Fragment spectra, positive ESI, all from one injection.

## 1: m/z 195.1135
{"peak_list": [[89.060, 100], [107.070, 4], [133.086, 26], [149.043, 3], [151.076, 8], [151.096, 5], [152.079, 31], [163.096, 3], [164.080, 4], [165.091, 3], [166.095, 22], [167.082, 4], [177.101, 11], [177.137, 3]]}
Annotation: By mass alone: 151.076 C9H11O2+, 89.060 C4H9O2+. No formula scored well. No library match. Elutes at 0.7 min.

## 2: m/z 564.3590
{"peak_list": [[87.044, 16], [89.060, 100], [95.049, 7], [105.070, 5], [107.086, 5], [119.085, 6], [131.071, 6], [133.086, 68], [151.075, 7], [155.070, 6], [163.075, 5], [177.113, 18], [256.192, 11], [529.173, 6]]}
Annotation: Likely dodecaethylene glycol, OCCOCCOCCOCCOCCOCCOCCOCCOCCOCCOCCOCCO (C24H50O13, [M+NH4]+). (p = 0.75). Elutes at 4.3 min.
Structure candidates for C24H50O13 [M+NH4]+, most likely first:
dodecaethylene glycol, OCCOCCOCCOCCOCCOCCOCCOCCOCCOCCOCCOCCO (0.75)
something else (0.25)

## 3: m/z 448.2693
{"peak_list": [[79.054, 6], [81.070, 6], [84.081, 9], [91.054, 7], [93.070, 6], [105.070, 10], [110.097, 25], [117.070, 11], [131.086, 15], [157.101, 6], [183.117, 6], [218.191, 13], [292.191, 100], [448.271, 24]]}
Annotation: Tentative composition C25H38NO6+. (p = 0.82). Elutes at 5.7 min.

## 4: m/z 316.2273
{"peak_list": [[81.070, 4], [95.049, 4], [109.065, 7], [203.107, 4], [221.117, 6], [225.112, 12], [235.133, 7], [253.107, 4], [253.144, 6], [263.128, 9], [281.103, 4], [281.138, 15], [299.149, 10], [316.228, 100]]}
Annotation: By mass alone: 109.065 C7H9O+, 95.049 C6H7O+, 81.070 C6H9+. No formula scored well. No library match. Elutes at 5.4 min.

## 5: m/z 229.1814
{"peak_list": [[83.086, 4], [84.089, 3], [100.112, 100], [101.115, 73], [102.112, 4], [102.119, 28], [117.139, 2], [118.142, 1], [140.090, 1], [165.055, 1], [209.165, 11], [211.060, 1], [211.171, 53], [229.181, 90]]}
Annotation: Mass differences fit H2O to 211.171. Tentative composition C12H23N2O2+. What was isolated is the M+2 isotope of that ion. Elutes at 2.8 min.

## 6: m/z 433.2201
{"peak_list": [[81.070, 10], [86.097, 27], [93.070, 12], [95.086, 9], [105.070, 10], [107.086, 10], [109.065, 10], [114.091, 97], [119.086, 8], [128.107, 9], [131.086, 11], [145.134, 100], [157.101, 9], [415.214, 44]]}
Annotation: By mass alone: 145.134 C7H17N2O+, 114.091 C6H12NO+, 86.097 C5H12N+. No formula scored well. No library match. Elutes at 6.8 min.

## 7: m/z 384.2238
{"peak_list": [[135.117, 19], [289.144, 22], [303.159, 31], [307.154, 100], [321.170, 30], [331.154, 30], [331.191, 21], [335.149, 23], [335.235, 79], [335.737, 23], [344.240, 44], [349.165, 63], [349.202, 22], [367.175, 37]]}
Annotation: By mass alone: 135.117 C10H15+. No formula scored well. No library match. Elutes at 6.9 min.

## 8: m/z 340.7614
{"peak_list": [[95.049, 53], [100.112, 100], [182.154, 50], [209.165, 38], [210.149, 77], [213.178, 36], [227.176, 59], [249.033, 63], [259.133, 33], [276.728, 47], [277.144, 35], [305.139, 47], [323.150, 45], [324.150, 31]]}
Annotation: By mass alone: 100.112 C6H14N+, 95.049 C6H7O+. No formula scored well. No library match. Elutes at 5.3 min.

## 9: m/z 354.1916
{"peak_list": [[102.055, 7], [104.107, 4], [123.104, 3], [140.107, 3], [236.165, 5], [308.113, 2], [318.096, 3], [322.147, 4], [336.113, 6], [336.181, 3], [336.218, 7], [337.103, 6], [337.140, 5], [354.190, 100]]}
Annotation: Mass differences fit H2O to 336.181. Tentative composition C18H28NO6+. This ion alone may not settle the call. (p = 0.61). Elutes at 0.7 min.

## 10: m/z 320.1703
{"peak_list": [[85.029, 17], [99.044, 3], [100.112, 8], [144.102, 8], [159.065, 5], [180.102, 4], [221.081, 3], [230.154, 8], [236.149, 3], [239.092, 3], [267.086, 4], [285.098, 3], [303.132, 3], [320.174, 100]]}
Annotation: By mass alone: 144.102 C7H14NO2+, 100.112 C6H14N+, 85.029 C4H5O2+. No formula scored well. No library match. Elutes at 0.9 min.

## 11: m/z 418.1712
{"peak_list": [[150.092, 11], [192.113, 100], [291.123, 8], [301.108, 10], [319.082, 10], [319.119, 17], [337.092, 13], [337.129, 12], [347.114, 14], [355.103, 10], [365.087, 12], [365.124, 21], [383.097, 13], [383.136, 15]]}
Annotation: Likely formula C18H24O10 ([M+NH4]+, ion C18H28NO10+). Elutes at 2.8 min.

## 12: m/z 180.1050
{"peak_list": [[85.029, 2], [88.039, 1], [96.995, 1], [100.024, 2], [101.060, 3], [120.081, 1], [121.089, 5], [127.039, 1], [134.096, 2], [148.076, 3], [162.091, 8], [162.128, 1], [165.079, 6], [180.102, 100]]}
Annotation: No formula scored well. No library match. Elutes at 0.6 min.

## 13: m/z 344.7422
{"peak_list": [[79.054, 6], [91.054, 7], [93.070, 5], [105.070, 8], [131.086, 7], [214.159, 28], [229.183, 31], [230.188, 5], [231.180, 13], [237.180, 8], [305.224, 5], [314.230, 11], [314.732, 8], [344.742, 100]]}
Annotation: Mass differences fit CH2O to 314.732. By mass alone: 131.086 C10H11+, 105.070 C8H9+, 91.054 C7H7+. No formula scored well. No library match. Elutes at 7.1 min.

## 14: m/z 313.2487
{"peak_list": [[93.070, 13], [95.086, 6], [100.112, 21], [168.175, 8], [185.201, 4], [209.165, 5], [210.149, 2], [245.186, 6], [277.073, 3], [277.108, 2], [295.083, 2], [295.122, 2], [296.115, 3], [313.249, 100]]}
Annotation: Mass differences fit C5H8 to 245.186. Tentative composition C17H33N2O3+. This ion alone may not settle the call. (p = 0.68). Elutes at 3.6 min.

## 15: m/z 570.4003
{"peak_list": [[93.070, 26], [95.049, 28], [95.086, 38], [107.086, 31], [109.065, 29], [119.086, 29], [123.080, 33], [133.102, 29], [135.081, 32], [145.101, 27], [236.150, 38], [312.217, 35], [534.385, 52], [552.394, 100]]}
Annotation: By mass alone: 135.081 C9H11O+, 123.080 C8H11O+, 95.086 C7H11+. No formula scored well. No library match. Elutes at 6.2 min.

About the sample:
Source given for the study: Ocean Environmental Samples
Acquired on: Q Exactive
Method: Q Exactive
Title: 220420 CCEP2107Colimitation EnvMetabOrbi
